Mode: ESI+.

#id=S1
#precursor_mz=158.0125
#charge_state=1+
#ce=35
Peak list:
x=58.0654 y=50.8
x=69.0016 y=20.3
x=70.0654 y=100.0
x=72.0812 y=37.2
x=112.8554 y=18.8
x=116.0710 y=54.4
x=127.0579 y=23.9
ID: Unknown. Retention 5.6 min.

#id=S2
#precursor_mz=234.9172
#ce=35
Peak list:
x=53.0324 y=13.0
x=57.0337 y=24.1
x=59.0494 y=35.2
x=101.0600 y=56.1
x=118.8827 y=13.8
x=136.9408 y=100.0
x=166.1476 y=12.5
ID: Losses from the precursor: H3PO4 to 136.9408. Retention 5.6 min.

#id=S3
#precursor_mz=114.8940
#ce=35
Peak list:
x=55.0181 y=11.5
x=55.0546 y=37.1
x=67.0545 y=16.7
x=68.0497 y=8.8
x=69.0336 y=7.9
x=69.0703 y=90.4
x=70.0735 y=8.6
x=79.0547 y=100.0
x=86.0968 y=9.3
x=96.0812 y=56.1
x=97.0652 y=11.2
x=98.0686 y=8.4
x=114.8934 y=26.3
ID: Unknown. Retention 5.6 min.

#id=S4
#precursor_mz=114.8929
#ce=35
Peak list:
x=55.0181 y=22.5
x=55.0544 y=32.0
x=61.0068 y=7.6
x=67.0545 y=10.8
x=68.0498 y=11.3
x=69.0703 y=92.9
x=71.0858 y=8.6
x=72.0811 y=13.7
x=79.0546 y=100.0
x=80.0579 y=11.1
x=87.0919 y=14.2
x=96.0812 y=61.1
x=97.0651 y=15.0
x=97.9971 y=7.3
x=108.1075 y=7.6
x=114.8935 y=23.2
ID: Unassigned. The spectrum may be mixed. Retention 5.6 min.

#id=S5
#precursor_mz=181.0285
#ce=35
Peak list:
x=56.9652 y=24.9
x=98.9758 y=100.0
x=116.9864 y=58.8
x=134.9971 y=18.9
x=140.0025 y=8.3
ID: Likely inorganic or metal-containing ion. Retention 5.6 min.

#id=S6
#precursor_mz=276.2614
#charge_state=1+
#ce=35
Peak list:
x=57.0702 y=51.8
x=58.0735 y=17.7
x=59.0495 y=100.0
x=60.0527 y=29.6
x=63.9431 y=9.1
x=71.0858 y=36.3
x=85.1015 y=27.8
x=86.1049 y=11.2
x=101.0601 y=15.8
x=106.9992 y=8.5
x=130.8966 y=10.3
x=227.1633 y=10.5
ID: Likely formula C16H34O3 ([M+H]+, ion C16H35O3+). The selected precursor is its M+1 isotope peak. Retention 5.6 min.

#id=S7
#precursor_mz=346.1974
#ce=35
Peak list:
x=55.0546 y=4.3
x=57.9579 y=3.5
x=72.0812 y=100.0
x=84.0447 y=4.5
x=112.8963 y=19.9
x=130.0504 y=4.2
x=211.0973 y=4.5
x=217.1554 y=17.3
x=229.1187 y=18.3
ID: Tentatively Val-Glu-Val, CC(C)C(N)C(=O)NC(CCC(=O)O)C(=O)NC(C(=O)O)C(C)C or a related isomer (C15H27N3O6, [M+H]+). Class: Carboxylic acids and derivatives. Retention 5.6 min.
Annotated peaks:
  229.1187: C10H17N2O4+
  217.1554: C10H21N2O3+
  211.0973: C11H15O4+
  130.0504: C5H8NO3+
  84.0447: C4H6NO+
  72.0812: C4H10N+
  55.0546: C4H7+

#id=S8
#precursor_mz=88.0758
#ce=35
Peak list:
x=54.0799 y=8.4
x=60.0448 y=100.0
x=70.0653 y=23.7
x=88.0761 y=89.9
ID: Likely formula C4H9NO ([M+H]+, ion C4H10NO+). Retention 5.6 min.
Annotated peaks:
  88.0761: C4H10NO+ precursor
  70.0653: C4H8N+ (H2O lost)
  60.0448: C2H6NO+ (C2H4 lost)
Structure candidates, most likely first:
  N-ethylacetamide, CCNC(C)=O as [M+H]+ 0.30
  1-hydroxy-1-methylazetidin-1-ium, C[N+]1(O)CCC1 as [M]+ 0.13
  Butyramide, CCCC(N)=O as [M+H]+ 0.12
  something else 0.45

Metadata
Organism or sample type: Vibrio cholerae
Acquired on: Thermo Fusion Orbitrap
This injection: method: hilic pos; strain: N16961 background; genotype: wild type; material: bacterial cells; sample source: Bacterial origin
Project: (p)ppGpp and DksA play crucial role in reducing the efficacy of -lactam antibiotics by modulating bacterial membrane permeability
